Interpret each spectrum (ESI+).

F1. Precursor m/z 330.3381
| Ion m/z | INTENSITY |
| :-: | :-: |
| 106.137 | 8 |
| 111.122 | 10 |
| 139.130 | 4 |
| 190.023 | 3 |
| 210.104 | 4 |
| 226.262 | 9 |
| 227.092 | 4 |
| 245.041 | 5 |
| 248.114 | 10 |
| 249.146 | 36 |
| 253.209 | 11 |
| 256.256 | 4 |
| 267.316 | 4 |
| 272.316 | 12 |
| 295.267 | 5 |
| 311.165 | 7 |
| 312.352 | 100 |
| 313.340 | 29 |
Ion formula probably C20H44NO2+. Much of the strong signal is not assigned to this ion. RT = 33.7 min

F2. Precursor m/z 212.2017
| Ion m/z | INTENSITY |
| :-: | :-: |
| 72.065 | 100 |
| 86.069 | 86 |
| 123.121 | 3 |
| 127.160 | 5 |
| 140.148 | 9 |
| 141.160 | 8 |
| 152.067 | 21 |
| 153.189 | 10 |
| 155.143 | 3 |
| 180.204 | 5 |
Ion formula probably C13H26NO+. A better scan would help confirm this. Much of the strong signal is not assigned to this ion. RT = 33.6 min

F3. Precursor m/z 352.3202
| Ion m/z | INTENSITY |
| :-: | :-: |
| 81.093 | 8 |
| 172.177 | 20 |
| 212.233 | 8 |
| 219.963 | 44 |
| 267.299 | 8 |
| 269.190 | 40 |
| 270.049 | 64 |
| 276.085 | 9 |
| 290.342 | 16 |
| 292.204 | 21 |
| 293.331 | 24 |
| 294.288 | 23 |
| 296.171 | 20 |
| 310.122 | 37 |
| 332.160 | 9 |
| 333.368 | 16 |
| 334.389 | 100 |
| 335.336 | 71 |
Ion formula probably C20H43NNaO2+. This ion alone may not settle the call. Much of the strong signal is not assigned to this ion. RT = 33.6 min

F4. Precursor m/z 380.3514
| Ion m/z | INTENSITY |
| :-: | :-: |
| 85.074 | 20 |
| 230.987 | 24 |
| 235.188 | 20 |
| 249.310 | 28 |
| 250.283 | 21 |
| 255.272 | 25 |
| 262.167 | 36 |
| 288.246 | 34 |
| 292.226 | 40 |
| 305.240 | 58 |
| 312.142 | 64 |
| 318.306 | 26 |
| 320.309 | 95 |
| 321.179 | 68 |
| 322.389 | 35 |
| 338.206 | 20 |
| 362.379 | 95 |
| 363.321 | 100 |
Ion formula probably C22H47NNaO2+. This ion alone may not settle the call. Much of the strong signal is not assigned to this ion. RT = 33.7 min

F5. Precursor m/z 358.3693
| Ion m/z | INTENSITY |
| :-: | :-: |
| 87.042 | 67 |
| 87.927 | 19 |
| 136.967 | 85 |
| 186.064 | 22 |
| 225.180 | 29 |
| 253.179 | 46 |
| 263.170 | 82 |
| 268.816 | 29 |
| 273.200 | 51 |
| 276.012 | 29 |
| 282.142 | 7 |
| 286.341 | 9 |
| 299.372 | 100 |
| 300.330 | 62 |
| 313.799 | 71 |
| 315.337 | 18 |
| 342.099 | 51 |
Ion formula probably C22H48NO2+. Much of the strong signal is not assigned to this ion. RT = 33.5 min

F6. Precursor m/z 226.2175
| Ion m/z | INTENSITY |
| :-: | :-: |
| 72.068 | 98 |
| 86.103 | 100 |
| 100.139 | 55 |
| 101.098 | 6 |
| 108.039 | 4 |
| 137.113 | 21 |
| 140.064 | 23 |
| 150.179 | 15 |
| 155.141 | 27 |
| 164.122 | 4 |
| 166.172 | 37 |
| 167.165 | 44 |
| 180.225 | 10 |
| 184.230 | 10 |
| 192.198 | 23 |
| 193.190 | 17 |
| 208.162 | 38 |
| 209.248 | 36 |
Ion formula probably C14H28NO+. A better scan would help confirm this. Much of the strong signal is not assigned to this ion. RT = 33.3 min

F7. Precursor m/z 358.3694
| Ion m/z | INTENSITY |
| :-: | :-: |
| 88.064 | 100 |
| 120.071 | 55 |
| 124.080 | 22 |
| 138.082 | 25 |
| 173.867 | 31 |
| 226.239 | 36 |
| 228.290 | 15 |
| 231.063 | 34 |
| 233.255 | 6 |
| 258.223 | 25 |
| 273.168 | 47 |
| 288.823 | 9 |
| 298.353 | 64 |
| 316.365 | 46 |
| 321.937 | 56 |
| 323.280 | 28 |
Ion formula probably C22H48NO2+. RT = 33.6 min

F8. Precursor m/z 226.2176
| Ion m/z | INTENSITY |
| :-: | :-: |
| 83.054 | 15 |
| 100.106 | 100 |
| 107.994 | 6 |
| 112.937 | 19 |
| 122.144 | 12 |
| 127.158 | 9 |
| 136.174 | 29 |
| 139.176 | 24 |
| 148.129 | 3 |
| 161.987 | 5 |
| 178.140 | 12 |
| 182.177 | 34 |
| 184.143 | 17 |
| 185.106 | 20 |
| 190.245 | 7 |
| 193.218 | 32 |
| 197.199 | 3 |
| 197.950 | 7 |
Ion formula probably C14H28NO+. A better scan would help confirm this. Much of the strong signal is not assigned to this ion. RT = 33.5 min

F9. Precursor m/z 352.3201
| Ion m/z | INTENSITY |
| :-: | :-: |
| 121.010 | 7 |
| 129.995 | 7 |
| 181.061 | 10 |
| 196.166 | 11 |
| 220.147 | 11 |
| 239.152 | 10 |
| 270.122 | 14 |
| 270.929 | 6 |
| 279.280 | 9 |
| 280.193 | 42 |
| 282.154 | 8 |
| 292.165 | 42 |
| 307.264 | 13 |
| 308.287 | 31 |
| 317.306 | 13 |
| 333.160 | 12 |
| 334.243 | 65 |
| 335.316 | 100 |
Ion formula probably C20H43NNaO2+. This ion alone may not settle the call. Much of the strong signal is not assigned to this ion. RT = 33.3 min

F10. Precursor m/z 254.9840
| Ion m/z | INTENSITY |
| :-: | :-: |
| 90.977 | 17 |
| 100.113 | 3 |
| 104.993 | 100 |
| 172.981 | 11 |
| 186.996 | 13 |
Reads as salt cluster ion (C5H7O6Na4+). RT = 33.3 min

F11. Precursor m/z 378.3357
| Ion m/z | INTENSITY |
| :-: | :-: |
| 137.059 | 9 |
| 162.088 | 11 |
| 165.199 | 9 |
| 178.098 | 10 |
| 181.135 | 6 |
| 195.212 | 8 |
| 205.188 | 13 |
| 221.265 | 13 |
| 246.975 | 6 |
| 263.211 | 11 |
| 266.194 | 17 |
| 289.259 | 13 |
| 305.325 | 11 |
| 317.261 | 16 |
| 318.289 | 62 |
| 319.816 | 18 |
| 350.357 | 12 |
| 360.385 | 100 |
Ion formula probably C22H45NNaO2+. This ion alone may not settle the call. Much of the strong signal is not assigned to this ion. RT = 33.7 min

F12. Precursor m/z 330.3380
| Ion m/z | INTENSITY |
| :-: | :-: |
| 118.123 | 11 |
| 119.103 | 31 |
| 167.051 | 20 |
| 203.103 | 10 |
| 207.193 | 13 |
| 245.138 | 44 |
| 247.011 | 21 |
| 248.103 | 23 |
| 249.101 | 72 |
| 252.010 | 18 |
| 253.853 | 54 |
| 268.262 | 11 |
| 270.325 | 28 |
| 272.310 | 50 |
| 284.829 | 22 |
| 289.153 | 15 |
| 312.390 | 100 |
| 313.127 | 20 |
Ion formula probably C20H44NO2+. Much of the strong signal is not assigned to this ion. RT = 33.5 min

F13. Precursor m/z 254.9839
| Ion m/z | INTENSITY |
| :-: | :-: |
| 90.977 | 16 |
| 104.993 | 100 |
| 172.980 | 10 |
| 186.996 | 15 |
Reads as salt cluster ion (C5H7O6Na4+). RT = 33.6 min

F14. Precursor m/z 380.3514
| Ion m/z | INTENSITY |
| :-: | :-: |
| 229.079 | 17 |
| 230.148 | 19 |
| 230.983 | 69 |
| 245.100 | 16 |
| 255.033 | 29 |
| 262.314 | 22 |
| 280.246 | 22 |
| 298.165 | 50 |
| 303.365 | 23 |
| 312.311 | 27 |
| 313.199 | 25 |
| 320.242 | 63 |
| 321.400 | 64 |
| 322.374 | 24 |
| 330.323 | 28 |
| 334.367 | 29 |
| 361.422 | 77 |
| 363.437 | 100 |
Ion formula probably C22H47NNaO2+. This ion alone may not settle the call. Much of the strong signal is not assigned to this ion. RT = 33.5 min

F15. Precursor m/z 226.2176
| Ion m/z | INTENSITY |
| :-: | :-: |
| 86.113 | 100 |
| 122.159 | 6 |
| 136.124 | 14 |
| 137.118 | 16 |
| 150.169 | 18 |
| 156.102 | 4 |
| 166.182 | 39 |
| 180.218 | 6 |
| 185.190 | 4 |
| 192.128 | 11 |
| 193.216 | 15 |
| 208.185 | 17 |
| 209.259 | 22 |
Ion formula probably C14H28NO+. A better scan would help confirm this. Much of the strong signal is not assigned to this ion. RT = 33.6 min

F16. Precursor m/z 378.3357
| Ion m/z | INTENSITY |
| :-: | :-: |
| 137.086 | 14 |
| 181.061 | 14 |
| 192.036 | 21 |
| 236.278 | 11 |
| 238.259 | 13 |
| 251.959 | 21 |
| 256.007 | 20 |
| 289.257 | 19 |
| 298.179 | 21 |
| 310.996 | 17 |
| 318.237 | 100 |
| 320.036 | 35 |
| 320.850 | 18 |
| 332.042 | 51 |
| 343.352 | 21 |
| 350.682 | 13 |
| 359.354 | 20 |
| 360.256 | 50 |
Ion formula probably C22H45NNaO2+. This ion alone may not settle the call. Much of the strong signal is not assigned to this ion. RT = 33.3 min

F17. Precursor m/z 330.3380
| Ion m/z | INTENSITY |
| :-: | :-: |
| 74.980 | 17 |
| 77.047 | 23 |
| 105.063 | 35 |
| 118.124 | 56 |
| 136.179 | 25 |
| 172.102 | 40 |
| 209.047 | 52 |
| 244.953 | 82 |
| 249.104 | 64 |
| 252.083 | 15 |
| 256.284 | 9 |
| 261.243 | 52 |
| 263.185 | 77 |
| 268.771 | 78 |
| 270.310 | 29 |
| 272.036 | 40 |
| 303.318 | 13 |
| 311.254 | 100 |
Ion formula probably C20H44NO2+. Much of the strong signal is not assigned to this ion. RT = 33.4 min

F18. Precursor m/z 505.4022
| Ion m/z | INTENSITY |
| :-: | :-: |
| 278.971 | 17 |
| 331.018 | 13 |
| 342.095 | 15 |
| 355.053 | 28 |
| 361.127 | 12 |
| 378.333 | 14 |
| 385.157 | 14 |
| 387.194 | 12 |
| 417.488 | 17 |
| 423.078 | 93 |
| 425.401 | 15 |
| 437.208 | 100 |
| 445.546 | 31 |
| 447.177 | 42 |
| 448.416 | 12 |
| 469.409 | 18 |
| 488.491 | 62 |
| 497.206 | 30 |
Ion formula probably C30H53N2O4+. A better scan would help confirm this. Much of the strong signal is not assigned to this ion. RT = 33.4 min

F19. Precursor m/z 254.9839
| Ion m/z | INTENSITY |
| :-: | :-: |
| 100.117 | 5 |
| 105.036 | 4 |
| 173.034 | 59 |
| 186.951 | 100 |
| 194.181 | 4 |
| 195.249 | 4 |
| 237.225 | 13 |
Reads as salt cluster ion (C5H7O6Na4+). A better scan would help confirm this. RT = 33.6 min

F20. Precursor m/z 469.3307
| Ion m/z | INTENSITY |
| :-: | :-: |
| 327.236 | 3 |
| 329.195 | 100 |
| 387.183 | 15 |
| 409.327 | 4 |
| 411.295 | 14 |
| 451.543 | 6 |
Ion formula probably C28H46NaO4+. A better scan would help confirm this. Much of the strong signal is not assigned to this ion. RT = 33.5 min

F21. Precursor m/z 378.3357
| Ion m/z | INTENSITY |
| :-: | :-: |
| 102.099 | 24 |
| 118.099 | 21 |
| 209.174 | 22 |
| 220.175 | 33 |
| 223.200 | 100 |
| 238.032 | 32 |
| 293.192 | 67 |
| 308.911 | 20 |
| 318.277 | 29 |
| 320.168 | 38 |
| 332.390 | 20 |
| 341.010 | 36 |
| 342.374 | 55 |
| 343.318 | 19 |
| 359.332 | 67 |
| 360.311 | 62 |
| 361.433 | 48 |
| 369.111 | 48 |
Ion formula probably C22H45NNaO2+. This ion alone may not settle the call. Much of the strong signal is not assigned to this ion. RT = 33.5 min

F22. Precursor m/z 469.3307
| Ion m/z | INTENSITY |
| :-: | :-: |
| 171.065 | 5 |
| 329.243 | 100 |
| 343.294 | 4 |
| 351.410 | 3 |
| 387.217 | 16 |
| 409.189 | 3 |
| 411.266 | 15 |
Ion formula probably C28H46NaO4+. A better scan would help confirm this. RT = 33.7 min

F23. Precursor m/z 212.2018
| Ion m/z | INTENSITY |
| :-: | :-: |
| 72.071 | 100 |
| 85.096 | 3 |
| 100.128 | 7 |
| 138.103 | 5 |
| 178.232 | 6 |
Ion formula probably C13H26NO+. Much of the strong signal is not assigned to this ion. RT = 33.7 min

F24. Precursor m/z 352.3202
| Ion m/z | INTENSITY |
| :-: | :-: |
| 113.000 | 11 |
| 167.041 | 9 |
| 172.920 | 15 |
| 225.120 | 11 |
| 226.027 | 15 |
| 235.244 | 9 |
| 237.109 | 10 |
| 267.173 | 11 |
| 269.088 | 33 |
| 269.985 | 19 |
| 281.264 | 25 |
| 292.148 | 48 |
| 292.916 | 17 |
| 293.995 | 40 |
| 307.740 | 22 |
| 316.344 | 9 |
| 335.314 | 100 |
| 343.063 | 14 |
Composition C20H43NNaO2+; not identified further. This ion alone may not settle the call. Much of the strong signal is not assigned to this ion. RT = 33.5 min

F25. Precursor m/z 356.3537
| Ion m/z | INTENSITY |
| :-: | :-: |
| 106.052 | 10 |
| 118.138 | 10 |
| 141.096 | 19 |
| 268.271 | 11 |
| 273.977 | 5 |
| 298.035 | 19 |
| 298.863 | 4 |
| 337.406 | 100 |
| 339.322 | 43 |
Composition C22H46NO2+; not identified further. Much of the strong signal is not assigned to this ion. RT = 33.4 min

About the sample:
Sample origin: Homo sapiens
Acquired on: LTQ Orbitrap Velos
This injection: strain: HEK293T; time: 48 h; material: cells; treatment: viral protein NSP13 plasmid
Title: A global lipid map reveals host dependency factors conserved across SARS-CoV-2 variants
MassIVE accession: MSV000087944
